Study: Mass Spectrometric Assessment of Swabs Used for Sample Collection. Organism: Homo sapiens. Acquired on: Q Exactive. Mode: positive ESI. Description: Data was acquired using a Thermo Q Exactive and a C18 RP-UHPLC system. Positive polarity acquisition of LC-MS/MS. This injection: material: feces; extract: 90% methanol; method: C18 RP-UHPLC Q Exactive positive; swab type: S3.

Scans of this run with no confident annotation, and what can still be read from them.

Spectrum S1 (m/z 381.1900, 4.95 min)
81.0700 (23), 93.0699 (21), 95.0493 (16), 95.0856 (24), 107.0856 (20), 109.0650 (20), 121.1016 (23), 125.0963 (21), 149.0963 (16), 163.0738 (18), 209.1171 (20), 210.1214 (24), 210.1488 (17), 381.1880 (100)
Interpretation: By mass alone: 149.0963 C10H13O+, 109.0650 C7H9O+, 107.0856 C8H11+, 95.0856 C7H11+, 95.0493 C6H7O+, 93.0699 C7H9+, 81.0700 C6H9+. Formula: undetermined. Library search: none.

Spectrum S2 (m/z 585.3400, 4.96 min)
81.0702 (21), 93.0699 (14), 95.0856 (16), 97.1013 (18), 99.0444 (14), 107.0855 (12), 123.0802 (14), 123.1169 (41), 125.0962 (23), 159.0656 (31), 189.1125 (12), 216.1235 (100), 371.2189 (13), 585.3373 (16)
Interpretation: By mass alone: 159.0656 C7H11O4+, 123.1169 C9H15+, 107.0855 C8H11+, 99.0444 C5H7O2+, 97.1013 C7H13+, 95.0856 C7H11+, 93.0699 C7H9+, 81.0702 C6H9+. Formula: undetermined. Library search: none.

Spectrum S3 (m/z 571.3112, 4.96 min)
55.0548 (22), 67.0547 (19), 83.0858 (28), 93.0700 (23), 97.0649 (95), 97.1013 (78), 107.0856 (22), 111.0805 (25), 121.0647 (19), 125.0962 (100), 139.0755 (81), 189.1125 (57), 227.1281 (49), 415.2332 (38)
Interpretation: Likely formula C29H46O11 ([M+H]+, ion C29H47O11+).
Assigned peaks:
  55.0548: C4H7+
  67.0547: C5H7+
  83.0858: C6H11+
  93.0700: C7H9+
  97.0649: C6H9O+
  97.1013: C7H13+
  107.0856: C8H11+
  111.0805: C7H11O+
  121.0647: C8H9O+
  139.0755: C8H11O2+
  189.1125: C9H17O4+
  227.1281: C12H19O4+
  415.2332: C21H35O8+

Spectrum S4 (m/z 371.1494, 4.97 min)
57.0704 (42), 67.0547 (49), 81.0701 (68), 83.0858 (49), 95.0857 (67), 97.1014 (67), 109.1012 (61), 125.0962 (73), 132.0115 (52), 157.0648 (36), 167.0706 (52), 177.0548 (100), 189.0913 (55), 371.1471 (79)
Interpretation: Best ion formula, uncertain: C21H23O6+. The call may need more than this one scan.
Assigned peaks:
  57.0704: C4H9+
  67.0547: C5H7+
  81.0701: C6H9+
  83.0858: C6H11+
  95.0857: C7H11+
  97.1014: C7H13+
  109.1012: C8H13+
  157.0648: C11H9O+
  167.0706: C9H11O3+
  177.0548: C10H9O3+
  189.0913: C12H13O2+
  371.1471: C21H23O6+ precursor
Ranked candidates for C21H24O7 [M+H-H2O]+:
  0.13 Medioresil, COc1cc(C2OCC3C(c4cc(OC)c(O)c(OC)c4)OCC23)ccc1O
  0.04 Simulanol, COc1cc(C2Oc3c(OC)cc(C=CCO)cc3C2CO)cc(OC)c1O
  0.83 other

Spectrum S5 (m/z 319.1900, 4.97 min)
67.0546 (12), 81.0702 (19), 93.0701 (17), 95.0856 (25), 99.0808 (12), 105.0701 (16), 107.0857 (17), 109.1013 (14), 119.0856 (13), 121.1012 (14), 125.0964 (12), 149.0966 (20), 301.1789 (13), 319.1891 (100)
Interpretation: Best ion formula, uncertain: C19H27O4+. The call may need more than this one scan.
Assigned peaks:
  67.0546: C5H7+
  81.0702: C6H9+
  93.0701: C7H9+
  95.0856: C7H11+
  99.0808: C6H11O+
  105.0701: C8H9+
  107.0857: C8H11+
  109.1013: C8H13+
  119.0856: C9H11+
  149.0966: C10H13O+
  301.1789: C19H25O3+ (H2O lost)
  319.1891: C19H27O4+ precursor

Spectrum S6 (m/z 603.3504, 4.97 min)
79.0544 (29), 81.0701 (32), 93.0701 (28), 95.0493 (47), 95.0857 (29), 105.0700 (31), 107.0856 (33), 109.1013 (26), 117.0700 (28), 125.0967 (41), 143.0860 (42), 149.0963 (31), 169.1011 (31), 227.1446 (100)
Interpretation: By mass alone: 169.1011 C13H13+, 149.0963 C10H13O+, 143.0860 C11H11+, 117.0700 C9H9+, 109.1013 C8H13+, 107.0856 C8H11+, 105.0700 C8H9+, 95.0857 C7H11+, 95.0493 C6H7O+, 93.0701 C7H9+, 81.0701 C6H9+, 79.0544 C6H7+. Formula: undetermined. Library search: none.

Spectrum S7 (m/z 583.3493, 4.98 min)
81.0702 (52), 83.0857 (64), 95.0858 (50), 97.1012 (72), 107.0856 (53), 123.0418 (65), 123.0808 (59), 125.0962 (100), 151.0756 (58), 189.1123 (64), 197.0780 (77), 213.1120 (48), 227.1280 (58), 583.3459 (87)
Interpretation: By mass alone: 123.0808 C8H11O+, 107.0856 C8H11+, 97.1012 C7H13+, 95.0858 C7H11+, 83.0857 C6H11+, 81.0702 C6H9+. Formula: undetermined. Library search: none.

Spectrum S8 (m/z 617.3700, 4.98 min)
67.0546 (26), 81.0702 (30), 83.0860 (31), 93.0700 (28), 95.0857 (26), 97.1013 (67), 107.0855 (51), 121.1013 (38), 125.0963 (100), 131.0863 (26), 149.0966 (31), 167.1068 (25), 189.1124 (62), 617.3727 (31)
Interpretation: By mass alone: 149.0966 C10H13O+, 107.0855 C8H11+, 97.1013 C7H13+, 95.0857 C7H11+, 93.0700 C7H9+, 83.0860 C6H11+, 81.0702 C6H9+, 67.0546 C5H7+. Candidate ion formulas, none certain: C35H53O9+ (96% of fragment height). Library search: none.

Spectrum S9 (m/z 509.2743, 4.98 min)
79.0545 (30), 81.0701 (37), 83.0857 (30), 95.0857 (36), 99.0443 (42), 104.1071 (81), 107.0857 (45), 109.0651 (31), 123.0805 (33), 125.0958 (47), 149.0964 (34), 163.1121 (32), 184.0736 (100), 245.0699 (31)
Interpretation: By mass alone: 163.1121 C11H15O+, 149.0964 C10H13O+, 123.0805 C8H11O+, 109.0651 C7H9O+, 107.0857 C8H11+, 104.1071 C5H14NO+, 99.0443 C5H7O2+, 95.0857 C7H11+, 83.0857 C6H11+, 81.0701 C6H9+, 79.0545 C6H7+. Often a marker: 104.1071 (choline); isomers are possible. Formula: undetermined. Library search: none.

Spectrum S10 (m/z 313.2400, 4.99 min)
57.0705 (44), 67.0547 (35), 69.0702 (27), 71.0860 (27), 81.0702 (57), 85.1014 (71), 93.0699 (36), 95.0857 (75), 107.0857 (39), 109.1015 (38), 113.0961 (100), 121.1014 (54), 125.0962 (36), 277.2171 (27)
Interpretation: Best ion formula, uncertain: C18H33O4+.
Assigned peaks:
  57.0705: C4H9+
  67.0547: C5H7+
  69.0702: C5H9+
  71.0860: C5H11+
  81.0702: C6H9+
  85.1014: C6H13+
  93.0699: C7H9+
  95.0857: C7H11+
  107.0857: C8H11+
  109.1015: C8H13+
  113.0961: C7H13O+
  277.2171: C18H29O2+ (2 H2O lost)

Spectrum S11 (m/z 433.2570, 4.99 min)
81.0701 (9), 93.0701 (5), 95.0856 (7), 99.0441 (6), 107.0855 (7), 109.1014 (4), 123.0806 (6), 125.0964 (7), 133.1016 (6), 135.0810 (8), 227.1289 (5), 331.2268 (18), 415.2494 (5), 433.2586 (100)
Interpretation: Candidate ion formulas, none certain: C25H37O6+ (100% of fragment height). Under C25H37O6+: fragments: 415.2494 C25H35O5+, 331.2268 C21H31O3+, 227.1289 C12H19O4+, 135.0810 C9H11O+, 123.0806 C8H11O+, 109.1014 C8H13+, 107.0855 C8H11+, 99.0441 C5H7O2+, 95.0856 C7H11+, 93.0701 C7H9+, 81.0701 C6H9+. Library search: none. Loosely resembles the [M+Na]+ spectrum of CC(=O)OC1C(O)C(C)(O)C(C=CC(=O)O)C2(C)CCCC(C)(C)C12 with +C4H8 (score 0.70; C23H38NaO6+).

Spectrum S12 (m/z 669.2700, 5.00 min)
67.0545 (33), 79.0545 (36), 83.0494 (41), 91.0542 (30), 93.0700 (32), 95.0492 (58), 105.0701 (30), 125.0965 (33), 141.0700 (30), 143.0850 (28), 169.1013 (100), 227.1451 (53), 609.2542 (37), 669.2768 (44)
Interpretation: By mass alone: 169.1013 C13H13+, 143.0850 C11H11+, 141.0700 C11H9+, 105.0701 C8H9+, 95.0492 C6H7O+, 93.0700 C7H9+, 91.0542 C7H7+, 83.0494 C5H7O+, 79.0545 C6H7+, 67.0545 C5H7+. Often a marker: 91.0542 (benzyl or tropylium); isomers are possible. Candidate ion formulas, none certain: C34H46NaO10S+ (100% of fragment height). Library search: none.

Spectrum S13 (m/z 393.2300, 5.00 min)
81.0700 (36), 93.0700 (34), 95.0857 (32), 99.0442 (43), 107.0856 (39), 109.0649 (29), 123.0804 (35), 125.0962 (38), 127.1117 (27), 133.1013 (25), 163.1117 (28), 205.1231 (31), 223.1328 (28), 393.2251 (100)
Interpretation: By mass alone: 163.1117 C11H15O+, 127.1117 C8H15O+, 123.0804 C8H11O+, 109.0649 C7H9O+, 107.0856 C8H11+, 99.0442 C5H7O2+, 95.0857 C7H11+, 93.0700 C7H9+, 81.0700 C6H9+. Candidate ion formulas, none certain: C22H34ClN2O2+ (96% of fragment height). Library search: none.

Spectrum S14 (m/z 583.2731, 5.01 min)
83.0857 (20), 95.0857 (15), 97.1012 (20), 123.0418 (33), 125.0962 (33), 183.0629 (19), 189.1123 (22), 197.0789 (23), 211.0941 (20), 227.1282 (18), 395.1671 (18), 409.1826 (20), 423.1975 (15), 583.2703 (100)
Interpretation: By mass alone: 97.1012 C7H13+, 95.0857 C7H11+, 83.0857 C6H11+. Candidate ion formulas, none certain: C27H44NaO12+ (95% of fragment height). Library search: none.

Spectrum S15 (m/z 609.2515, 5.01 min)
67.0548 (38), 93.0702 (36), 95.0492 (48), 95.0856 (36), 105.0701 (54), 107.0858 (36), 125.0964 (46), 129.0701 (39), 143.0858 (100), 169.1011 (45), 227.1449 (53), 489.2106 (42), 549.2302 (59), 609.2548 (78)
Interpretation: Likely formula C28H42O13 ([M+Na]+, ion C28H42NaO13+).
Assigned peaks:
  67.0548: C5H7+
  93.0702: C7H9+
  95.0492: C6H7O+
  95.0856: C7H11+
  105.0701: C8H9+
  107.0858: C8H11+
  129.0701: C10H9+
  143.0858: C11H11+
  169.1011: C13H13+
  549.2302: C26H38NaO11+ (C2H4O2 lost)
  609.2548: C28H42NaO13+ precursor

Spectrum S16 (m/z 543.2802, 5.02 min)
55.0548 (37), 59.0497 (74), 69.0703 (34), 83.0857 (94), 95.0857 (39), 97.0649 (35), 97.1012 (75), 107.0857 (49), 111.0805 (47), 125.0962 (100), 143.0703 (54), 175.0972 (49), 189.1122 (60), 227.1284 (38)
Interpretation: Candidate ion formulas, none certain: C27H43O11+ (100% of fragment height). Top candidate: [M+H]+ of C27H42O11. Under C27H43O11+: fragments: 227.1284 C12H19O4+, 189.1122 C9H17O4+, 175.0972 C8H15O4+, 143.0703 C7H11O3+, 111.0805 C7H11O+, 107.0857 C8H11+, 97.1012 C7H13+, 97.0649 C6H9O+, 95.0857 C7H11+, 83.0857 C6H11+, 69.0703 C5H9+, 59.0497 C3H7O+, 55.0548 C4H7+. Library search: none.

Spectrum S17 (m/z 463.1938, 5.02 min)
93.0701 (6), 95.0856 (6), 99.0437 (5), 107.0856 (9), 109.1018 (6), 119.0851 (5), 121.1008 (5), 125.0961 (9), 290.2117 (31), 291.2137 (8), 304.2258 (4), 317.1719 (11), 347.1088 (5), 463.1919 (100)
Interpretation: By mass alone: 119.0851 C9H11+, 109.1018 C8H13+, 107.0856 C8H11+, 95.0856 C7H11+, 93.0701 C7H9+. Formula: undetermined. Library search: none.

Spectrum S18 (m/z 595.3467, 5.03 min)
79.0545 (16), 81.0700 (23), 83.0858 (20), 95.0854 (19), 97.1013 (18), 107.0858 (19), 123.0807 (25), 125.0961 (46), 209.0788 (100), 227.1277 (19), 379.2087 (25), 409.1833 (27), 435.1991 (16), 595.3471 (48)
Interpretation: By mass alone: 123.0807 C8H11O+, 107.0858 C8H11+, 97.1013 C7H13+, 95.0854 C7H11+, 83.0858 C6H11+, 81.0700 C6H9+, 79.0545 C6H7+. Candidate ion formulas, none certain: C30H52NaO10+ (100% of fragment height). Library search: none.

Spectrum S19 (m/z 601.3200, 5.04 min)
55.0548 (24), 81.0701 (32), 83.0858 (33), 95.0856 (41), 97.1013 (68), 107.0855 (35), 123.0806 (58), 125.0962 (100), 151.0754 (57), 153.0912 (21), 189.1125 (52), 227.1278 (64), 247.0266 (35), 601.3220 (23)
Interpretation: By mass alone: 123.0806 C8H11O+, 107.0855 C8H11+, 97.1013 C7H13+, 95.0856 C7H11+, 83.0858 C6H11+, 81.0701 C6H9+, 55.0548 C4H7+. Formula: undetermined. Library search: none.

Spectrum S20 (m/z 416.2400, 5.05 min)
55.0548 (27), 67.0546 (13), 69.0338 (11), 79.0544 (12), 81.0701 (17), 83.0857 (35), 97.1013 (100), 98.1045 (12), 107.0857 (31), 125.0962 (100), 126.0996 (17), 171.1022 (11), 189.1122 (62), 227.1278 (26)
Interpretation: By mass alone: 171.1022 C9H15O3+, 107.0857 C8H11+, 97.1013 C7H13+, 83.0857 C6H11+, 81.0701 C6H9+, 79.0544 C6H7+, 69.0338 C4H5O+, 67.0546 C5H7+, 55.0548 C4H7+. Candidate ion formulas, none certain: C19H34N3O7+ (89% of fragment height). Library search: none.

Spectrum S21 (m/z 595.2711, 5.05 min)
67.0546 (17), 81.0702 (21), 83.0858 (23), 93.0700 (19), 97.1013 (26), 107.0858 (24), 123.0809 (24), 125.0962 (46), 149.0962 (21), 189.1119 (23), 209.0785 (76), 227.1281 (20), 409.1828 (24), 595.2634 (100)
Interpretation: By mass alone: 149.0962 C10H13O+, 123.0809 C8H11O+, 107.0858 C8H11+, 97.1013 C7H13+, 93.0700 C7H9+, 83.0858 C6H11+, 81.0702 C6H9+, 67.0546 C5H7+. Candidate ion formulas, none certain: C28H44NaO12+ (100% of fragment height). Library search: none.

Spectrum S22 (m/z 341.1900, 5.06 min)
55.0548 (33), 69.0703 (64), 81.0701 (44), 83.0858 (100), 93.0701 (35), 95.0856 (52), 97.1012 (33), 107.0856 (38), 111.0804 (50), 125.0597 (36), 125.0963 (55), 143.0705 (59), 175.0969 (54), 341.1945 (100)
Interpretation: By mass alone: 143.0705 C7H11O3+, 125.0597 C7H9O2+, 111.0804 C7H11O+, 107.0856 C8H11+, 97.1012 C7H13+, 95.0856 C7H11+, 93.0701 C7H9+, 83.0858 C6H11+, 81.0701 C6H9+, 69.0703 C5H9+, 55.0548 C4H7+. Candidate ion formulas, none certain: C17H29N2O3S+ (94% of fragment height). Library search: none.

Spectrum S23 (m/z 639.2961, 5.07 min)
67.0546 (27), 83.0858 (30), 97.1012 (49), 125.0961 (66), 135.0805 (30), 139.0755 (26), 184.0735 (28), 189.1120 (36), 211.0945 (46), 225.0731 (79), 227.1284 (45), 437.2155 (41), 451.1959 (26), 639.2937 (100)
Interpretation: By mass alone: 135.0805 C9H11O+, 97.1012 C7H13+, 83.0858 C6H11+, 67.0546 C5H7+. Candidate ion formulas, none certain: C34H48NaO8S+ (100% of fragment height). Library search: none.

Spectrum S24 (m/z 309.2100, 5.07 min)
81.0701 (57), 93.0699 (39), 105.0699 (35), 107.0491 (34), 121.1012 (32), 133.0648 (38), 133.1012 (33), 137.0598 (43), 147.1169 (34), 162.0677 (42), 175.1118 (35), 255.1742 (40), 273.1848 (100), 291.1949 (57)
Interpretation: By mass alone: 147.1169 C11H15+, 107.0491 C7H7O+, 105.0699 C8H9+, 93.0699 C7H9+, 81.0701 C6H9+. Formula: undetermined. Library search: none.

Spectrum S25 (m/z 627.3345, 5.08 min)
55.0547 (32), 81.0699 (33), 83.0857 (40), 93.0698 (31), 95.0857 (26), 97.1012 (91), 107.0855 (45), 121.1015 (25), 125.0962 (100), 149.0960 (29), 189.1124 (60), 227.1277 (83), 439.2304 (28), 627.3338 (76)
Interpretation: By mass alone: 149.0960 C10H13O+, 107.0855 C8H11+, 97.1012 C7H13+, 95.0857 C7H11+, 93.0698 C7H9+, 83.0857 C6H11+, 81.0699 C6H9+, 55.0547 C4H7+. Candidate ion formulas, none certain: C30H52NaO12+ (100% of fragment height). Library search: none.

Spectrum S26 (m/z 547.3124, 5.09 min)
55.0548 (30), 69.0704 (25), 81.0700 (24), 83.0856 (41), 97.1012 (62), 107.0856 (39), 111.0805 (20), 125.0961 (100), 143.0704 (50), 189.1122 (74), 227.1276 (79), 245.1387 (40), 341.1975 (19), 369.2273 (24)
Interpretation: Best ion formula, uncertain: C27H47O11+.
Assigned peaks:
  55.0548: C4H7+
  69.0704: C5H9+
  81.0700: C6H9+
  83.0856: C6H11+
  97.1012: C7H13+
  107.0856: C8H11+
  111.0805: C7H11O+
  143.0704: C7H11O3+
  189.1122: C9H17O4+
  227.1276: C12H19O4+
  245.1387: C12H21O5+
  341.1975: C18H29O6+
  369.2273: C20H33O6+

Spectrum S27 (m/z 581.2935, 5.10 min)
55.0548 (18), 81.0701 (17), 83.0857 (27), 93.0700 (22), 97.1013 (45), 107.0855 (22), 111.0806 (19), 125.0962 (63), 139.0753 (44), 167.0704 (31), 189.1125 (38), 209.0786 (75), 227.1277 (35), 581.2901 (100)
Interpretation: By mass alone: 111.0806 C7H11O+, 107.0855 C8H11+, 97.1013 C7H13+, 93.0700 C7H9+, 83.0857 C6H11+, 81.0701 C6H9+, 55.0548 C4H7+. Candidate ion formulas, none certain: C28H46NaO11+ (100% of fragment height). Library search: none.

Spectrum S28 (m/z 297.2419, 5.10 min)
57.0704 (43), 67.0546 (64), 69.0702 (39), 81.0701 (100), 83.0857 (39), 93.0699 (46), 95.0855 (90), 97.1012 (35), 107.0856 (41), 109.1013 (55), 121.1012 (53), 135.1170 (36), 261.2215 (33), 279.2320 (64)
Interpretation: A weak lead: FA 18:1;O2, C18H34O4, [M+H-H2O]+.
Assigned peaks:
  57.0704: C4H9+
  67.0546: C5H7+
  69.0702: C5H9+
  81.0701: C6H9+
  83.0857: C6H11+
  93.0699: C7H9+
  95.0855: C7H11+
  97.1012: C7H13+
  107.0856: C8H11+
  109.1013: C8H13+
  135.1170: C10H15+
  261.2215: C18H29O+ (2 H2O lost)
  279.2320: C18H31O2+ (H2O lost)

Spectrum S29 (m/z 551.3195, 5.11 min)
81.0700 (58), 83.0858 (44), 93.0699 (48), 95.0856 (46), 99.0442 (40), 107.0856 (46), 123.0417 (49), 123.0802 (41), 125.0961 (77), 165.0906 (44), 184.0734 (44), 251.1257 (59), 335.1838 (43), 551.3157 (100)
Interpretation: By mass alone: 107.0856 C8H11+, 99.0442 C5H7O2+, 95.0856 C7H11+, 93.0699 C7H9+, 83.0858 C6H11+, 81.0700 C6H9+. Candidate ion formulas, none certain: C28H48NaO9+ (96% of fragment height). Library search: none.
